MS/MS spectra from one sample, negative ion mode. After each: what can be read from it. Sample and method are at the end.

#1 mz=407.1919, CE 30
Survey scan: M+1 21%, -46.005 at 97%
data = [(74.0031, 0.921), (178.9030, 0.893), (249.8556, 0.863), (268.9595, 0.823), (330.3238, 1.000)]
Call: Ion formula probably C18H31O10-. This scan alone may not settle the call. Some main peaks are unassigned, so the spectrum may be mixed. Eluted at 18.3 min.

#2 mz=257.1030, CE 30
data = [(59.0139, 0.819, "C2H3O2-"), (85.1191, 0.406), (87.0086, 0.455, "C3H3O3-"), (146.9351, 0.408), (227.8752, 0.425), (257.1044, 1.000, "C12H17O6- (precursor)")]
Call: Ion formula C12H17O6-; adduct and structure open. This scan alone may not settle the call. Confidence 0.96. The spectrum may be mixed. Eluted at 18.2 min.

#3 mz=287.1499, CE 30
data = [(59.0138, 1.000, "C2H3O2-"), (185.9636, 0.069), (203.9736, 0.096), (227.9732, 0.184), (228.9810, 0.050)]
Call: Ion formula probably C14H23O6-. Confidence 0.57. The spectrum may be mixed. Eluted at 18.2 min.

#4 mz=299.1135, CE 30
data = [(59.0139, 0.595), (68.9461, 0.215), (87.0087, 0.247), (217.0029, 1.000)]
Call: Ion formula probably C14H19O7-. This scan alone may not settle the call. The spectrum may be mixed. Eluted at 18.3 min.

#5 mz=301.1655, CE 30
data = [(59.0138, 1.000, "C2H3O2-"), (72.9617, 0.200), (112.9869, 0.275), (217.8731, 0.251), (268.9702, 0.268)]
Call: Ion formula probably C15H25O6-. Confidence 0.89. The spectrum may be mixed. Eluted at 18.3 min.

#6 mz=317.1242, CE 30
data = [(51.0812, 0.196), (52.0426, 0.195), (59.0137, 1.000, "C2H3O2-"), (63.0105, 0.198), (72.0665, 0.224), (73.0297, 0.311, "C3H5O2-"), (74.0081, 0.212), (87.0091, 0.257, "C3H3O3-"), (95.0960, 0.209), (99.0454, 0.471, "C5H7O2-"), (142.8775, 0.209), (159.8937, 0.226), (235.9739, 0.304)]
Call: Ion formula C14H21O8-; adduct and structure open. This scan alone may not settle the call. Confidence 0.95. The spectrum may be mixed. Eluted at 18.3 min.

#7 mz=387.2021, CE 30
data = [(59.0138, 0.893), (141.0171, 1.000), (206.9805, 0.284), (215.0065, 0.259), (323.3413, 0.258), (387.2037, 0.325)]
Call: Ion formula probably C19H31O8-. This scan alone may not settle the call. Some main peaks are unassigned, so the spectrum may be mixed. The spectrum may be mixed. Eluted at 18.3 min.

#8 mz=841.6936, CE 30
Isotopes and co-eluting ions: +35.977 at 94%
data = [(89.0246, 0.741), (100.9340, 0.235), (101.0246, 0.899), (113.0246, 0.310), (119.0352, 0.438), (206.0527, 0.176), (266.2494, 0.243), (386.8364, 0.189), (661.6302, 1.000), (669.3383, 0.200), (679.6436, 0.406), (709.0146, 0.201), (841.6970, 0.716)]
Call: Likely the lipid HexCer 43:1;O3 (C49H95NO9, [M-H]-). What was isolated is the M+1 isotope of that ion. Confidence 0.88. Eluted at 18.2 min.

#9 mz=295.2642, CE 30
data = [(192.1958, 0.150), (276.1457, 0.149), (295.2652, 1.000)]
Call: Ion formula probably C19H35O2-. May be an in-source fragment. The spectrum may be mixed. Eluted at 18.3 min.

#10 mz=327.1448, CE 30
data = [(59.0138, 1.000, "C2H3O2-"), (67.0574, 0.422), (99.8526, 0.425)]
Call: Ion formula probably C16H23O7-. Confidence 0.64. The spectrum may be mixed. Eluted at 18.3 min.

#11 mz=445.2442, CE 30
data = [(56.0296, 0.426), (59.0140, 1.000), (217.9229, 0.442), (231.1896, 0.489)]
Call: Ion formula probably C22H37O9-. This scan alone may not settle the call. Some main peaks are unassigned, so the spectrum may be mixed. The spectrum may be mixed. Eluted at 18.3 min.

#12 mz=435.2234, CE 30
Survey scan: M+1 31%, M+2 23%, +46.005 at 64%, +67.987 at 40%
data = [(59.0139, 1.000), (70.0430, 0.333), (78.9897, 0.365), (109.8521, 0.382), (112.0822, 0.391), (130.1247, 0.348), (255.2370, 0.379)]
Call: Ion formula probably C20H35O10-. This scan alone may not settle the call. Some main peaks are unassigned, so the spectrum may be mixed. Eluted at 18.2 min.

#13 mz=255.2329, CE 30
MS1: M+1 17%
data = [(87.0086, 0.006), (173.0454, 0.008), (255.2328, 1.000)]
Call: Ion formula probably C16H31O2-. This scan alone may not settle the call. Eluted at 18.2 min.

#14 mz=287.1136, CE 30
data = [(59.0138, 1.000, "C2H3O2-"), (87.0092, 0.042, "C3H3O3-"), (203.9751, 0.095), (227.9720, 0.173), (287.1132, 0.079, "C13H19O7- (precursor)")]
Call: Ion formula probably C13H19O7-. Confidence 0.56. The spectrum may be mixed. Eluted at 18.3 min.

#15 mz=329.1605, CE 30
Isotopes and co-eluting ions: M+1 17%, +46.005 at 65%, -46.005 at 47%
data = [(59.0140, 1.000, "C2H3O2-"), (113.0607, 0.306, "C6H9O2-"), (134.1340, 0.290), (143.0716, 0.359, "C7H11O3-"), (174.2059, 0.336), (329.1606, 0.702, "C16H25O7- (precursor)")]
Call: Ion formula probably C16H25O7-. Confidence 0.72. Eluted at 18.3 min.

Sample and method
Source: Caenorhabditis elegans
Mass spectrometer: Thermo Orbitrap ID-X Tribrid
Medium: NGM plates with OP50, 51 mM NaCl
Genotype: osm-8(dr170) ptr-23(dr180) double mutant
Time: day 1 adult
Method: negative mode lipidomics, C18
Material: whole worms (day 1 adults)
Run details: sample source: C.Elegans tissue
Title: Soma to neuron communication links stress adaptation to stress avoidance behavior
